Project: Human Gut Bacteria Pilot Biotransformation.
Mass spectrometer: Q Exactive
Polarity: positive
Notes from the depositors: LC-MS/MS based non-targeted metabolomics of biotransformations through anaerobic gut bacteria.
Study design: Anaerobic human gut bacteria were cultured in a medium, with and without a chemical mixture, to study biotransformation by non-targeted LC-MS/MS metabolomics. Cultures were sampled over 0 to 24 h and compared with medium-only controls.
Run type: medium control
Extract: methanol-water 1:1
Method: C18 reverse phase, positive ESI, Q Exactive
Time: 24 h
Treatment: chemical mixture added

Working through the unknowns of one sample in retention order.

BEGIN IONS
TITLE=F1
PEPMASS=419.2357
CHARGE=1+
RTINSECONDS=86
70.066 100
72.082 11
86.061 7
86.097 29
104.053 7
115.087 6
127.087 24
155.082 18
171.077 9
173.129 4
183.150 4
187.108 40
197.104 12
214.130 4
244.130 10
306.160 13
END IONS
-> Fragments with one fitting formula: 171.077 C7H11N2O3+, 155.082 C7H11N2O2+, 127.087 C6H11N2O+, 115.087 C5H11N2O+, 86.097 C5H12N+, 86.061 C4H8NO+, 72.082 C4H10N+, 70.066 C4H8N+. Possible markers: 86.097 (leucine or isoleucine immonium), 70.066 (proline immonium).

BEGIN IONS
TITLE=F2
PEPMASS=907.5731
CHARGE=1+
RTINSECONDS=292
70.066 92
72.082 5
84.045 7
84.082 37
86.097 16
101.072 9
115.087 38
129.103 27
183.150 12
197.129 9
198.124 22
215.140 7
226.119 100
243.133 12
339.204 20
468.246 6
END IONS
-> Fragments with one fitting formula: 129.103 C6H13N2O+, 115.087 C5H11N2O+, 101.072 C4H9N2O+, 86.097 C5H12N+, 84.082 C5H10N+, 84.045 C4H6NO+, 72.082 C4H10N+. Possible markers: 86.097 (leucine or isoleucine immonium), 84.082 (lysine or pipecolate immonium).

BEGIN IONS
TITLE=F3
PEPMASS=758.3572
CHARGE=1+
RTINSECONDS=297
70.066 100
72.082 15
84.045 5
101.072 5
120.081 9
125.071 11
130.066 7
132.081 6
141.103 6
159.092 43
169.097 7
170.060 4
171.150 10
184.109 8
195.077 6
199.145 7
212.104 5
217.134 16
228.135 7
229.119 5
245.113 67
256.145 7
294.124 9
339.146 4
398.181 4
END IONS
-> Fragments with one fitting formula: 171.150 C9H19N2O+, 159.092 C10H11N2+, 141.103 C7H13N2O+, 132.081 C9H10N+, 130.066 C9H8N+, 125.071 C6H9N2O+, 120.081 C8H10N+, 101.072 C4H9N2O+, 84.045 C4H6NO+, 72.082 C4H10N+. Possible markers: 159.092 (tryptophan immonium).

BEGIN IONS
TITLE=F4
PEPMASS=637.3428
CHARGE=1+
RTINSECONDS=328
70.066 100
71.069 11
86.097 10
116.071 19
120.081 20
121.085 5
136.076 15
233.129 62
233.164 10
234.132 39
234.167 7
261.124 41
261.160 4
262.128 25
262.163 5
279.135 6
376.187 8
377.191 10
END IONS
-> C34H46N5O7+; most likely C34H45N5O7 as [M+H]+. No structure assigned. What was isolated is the M+1 isotope of that ion.

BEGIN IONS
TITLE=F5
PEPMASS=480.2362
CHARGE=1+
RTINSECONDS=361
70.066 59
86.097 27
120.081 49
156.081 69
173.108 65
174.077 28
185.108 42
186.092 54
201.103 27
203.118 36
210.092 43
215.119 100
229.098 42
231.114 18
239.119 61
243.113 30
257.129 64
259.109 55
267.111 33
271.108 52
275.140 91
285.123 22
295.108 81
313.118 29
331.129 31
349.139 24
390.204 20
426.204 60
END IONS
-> Neutral losses: 3 H2O to 426.204. Fragments with one fitting formula: 173.108 C11H13N2+, 156.081 C11H10N+, 120.081 C8H10N+, 86.097 C5H12N+, 70.066 C4H8N+. Possible markers: 120.081 (phenylalanine immonium), 86.097 (leucine or isoleucine immonium), 70.066 (proline immonium). Ranked ion formulas (unconfirmed): C24H30N7O4+ (score 0.27, explains 100%).

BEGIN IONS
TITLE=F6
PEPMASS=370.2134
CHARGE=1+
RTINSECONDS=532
94.862 2
177.055 3 C10H9O3+
222.103 4 C14H12N3+
224.118 3 C14H14N3+
236.118 7 C15H14N3+
278.129 11
278.164 12 C15H22N2O3+•
292.181 23 C19H22N3+ loss of C2H6O3
296.139 8 C17H18N3O2+ loss of C4H10O
334.195 13
352.202 24 C21H26N3O2+ loss of H2O
370.213 100 C21H28N3O3+ (precursor)
END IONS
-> C21H28N3O3+; most likely C21H27N3O3 as [M+H]+. No structure assigned.
